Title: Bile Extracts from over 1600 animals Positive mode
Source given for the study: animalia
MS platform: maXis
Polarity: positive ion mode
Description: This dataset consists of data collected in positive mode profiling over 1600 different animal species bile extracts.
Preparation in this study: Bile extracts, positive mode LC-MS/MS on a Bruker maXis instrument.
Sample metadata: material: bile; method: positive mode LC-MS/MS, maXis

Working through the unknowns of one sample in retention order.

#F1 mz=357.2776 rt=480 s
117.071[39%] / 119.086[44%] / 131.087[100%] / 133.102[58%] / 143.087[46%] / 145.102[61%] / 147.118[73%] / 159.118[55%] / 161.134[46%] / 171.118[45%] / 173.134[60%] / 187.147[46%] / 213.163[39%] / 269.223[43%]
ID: Formula candidates: C24H37O2+ (74% of fragment height). Under C24H37O2+: fragment formulas: 213.163 C16H21+, 187.147 C14H19+, 173.134 C13H17+, 171.118 C13H15+, 161.134 C12H17+, 159.118 C12H15+, 147.118 C11H15+, 145.102 C11H13+, 143.087 C11H11+, 133.102 C10H13+, 131.087 C10H11+, 119.086 C9H11+, 117.071 C9H9+. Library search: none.

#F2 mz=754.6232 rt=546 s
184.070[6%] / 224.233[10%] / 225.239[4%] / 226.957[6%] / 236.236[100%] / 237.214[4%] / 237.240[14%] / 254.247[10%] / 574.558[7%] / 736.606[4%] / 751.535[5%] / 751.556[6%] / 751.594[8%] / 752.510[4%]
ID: Ion formula probably C44H84NO8+. (p = 0.76).
Assigned peaks: 236.236 C16H30N+ | 254.247 C16H32NO+ | 574.558 C38H72NO2+ loss of C6H12O6 | 736.606 C44H82NO7+ loss of H2O

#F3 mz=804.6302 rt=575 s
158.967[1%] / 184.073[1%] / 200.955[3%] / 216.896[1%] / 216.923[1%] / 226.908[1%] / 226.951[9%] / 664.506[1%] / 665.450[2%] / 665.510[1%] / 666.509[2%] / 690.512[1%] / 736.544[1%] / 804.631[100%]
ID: Ion formula C46H87NNaO8+; adduct and structure open. This ion alone may not settle the call.

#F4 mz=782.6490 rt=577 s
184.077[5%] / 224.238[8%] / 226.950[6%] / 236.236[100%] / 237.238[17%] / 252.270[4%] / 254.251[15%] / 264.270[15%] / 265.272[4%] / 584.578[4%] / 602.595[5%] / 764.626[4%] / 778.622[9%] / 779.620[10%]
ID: Likely the lipid HexCer 40:2;O2 (C46H87NO8, [M+H]+). (p = 0.89).
Assigned peaks: 184.077 C12H10NO+ | 224.238 C15H30N+ | 236.236 C16H30N+ | 252.270 C17H34N+ | 264.270 C18H34N+ | 584.578 C40H74NO+ loss of C6H14O7
